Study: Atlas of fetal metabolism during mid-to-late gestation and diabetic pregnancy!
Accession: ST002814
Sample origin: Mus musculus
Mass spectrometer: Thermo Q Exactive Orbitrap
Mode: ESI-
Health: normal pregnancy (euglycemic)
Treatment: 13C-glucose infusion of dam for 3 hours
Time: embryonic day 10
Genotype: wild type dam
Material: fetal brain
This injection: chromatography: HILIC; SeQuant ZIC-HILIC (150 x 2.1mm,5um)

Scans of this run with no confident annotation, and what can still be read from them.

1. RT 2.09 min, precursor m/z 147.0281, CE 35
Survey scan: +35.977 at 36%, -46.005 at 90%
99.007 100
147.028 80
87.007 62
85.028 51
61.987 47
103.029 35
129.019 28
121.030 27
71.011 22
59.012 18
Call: Precursor loses H2O to 129.019, C2H4O2 to 87.007. No confident formula. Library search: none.

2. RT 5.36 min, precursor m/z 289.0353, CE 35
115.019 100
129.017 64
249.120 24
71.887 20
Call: Ion formula probably C14H9O7-. Some main peaks are unassigned, so the spectrum may be mixed.

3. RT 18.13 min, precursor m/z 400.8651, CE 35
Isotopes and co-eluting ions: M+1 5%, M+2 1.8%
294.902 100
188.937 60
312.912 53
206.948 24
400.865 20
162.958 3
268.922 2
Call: Likely inorganic or metal-containing ion. Confidence 0.80.

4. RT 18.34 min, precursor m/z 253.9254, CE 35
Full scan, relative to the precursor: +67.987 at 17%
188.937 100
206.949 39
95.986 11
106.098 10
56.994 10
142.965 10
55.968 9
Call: Likely inorganic or metal-containing ion. Confidence 0.65.

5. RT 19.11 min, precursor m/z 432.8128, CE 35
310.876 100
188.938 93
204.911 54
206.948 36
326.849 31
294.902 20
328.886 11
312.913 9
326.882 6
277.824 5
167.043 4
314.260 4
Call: Likely inorganic or metal-containing ion. Confidence 0.80.

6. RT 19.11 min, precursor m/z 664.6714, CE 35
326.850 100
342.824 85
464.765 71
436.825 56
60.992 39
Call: Likely inorganic or metal-containing ion. Confidence 0.65.

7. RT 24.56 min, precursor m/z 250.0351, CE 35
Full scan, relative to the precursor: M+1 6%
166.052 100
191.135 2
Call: Formula candidates: C8H9FNO7-, score 0.99. If right, neutral C8H10FNO7, [M-H]-. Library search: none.

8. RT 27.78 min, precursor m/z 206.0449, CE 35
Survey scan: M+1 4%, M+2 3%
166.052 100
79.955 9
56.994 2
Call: Formula candidates: C10H8NO4-, score 0.90. If right, neutral C10H9NO4, [M-H]-. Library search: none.
